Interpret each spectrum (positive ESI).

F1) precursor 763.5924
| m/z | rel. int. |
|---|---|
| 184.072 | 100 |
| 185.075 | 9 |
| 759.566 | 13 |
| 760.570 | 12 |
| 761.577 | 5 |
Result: No confident formula. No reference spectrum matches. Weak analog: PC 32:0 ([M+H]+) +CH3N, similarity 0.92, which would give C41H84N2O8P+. Retention 16.6 min.

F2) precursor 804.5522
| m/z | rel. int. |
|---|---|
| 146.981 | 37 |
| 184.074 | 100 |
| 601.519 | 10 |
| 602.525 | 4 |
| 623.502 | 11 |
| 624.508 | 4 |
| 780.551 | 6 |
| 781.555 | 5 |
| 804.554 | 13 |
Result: Likely the lipid PC 38:7 (C46H78NO8P, [M+H]+). Retention 16.7 min.
Peak formulas, by exact mass: 601.519 = C39H69O4+; 804.554 = C46H79NO8P+ precursor

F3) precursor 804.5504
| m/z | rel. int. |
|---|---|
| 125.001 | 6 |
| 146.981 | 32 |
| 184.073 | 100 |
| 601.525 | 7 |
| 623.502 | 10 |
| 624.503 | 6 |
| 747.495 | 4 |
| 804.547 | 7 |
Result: Likely the lipid PC 38:7 (C46H78NO8P, [M+H]+). Retention 16.8 min.
Peak formulas, by exact mass: 747.495 = C43H72O8P+ (C3H7N lost); 804.547 = C46H79NO8P+ precursor

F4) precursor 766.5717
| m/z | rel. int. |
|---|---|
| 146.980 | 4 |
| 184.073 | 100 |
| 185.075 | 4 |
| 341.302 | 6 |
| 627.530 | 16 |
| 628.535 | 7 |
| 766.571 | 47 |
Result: Best ion formula, uncertain: C44H81NO7P+. Retention 17.0 min.
Peak formulas, by exact mass: 341.302 = C21H41O3+; 766.571 = C44H81NO7P+ precursor

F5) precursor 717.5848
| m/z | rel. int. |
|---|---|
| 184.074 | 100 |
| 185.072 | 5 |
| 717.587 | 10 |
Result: Ion C40H82N2O6P+, likely [M+H]+ of C40H81N2O6P; structure open. This scan alone may not settle the call. Retention 17.1 min.

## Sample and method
Organism: Homo sapiens
Acquired on: maXis
Clinical group: cystic fibrosis
Extract: ethyl acetate:methanol:water 2:2:1
Material: lung tissue
Data set: Cystic Fibrosis Human lung tissue
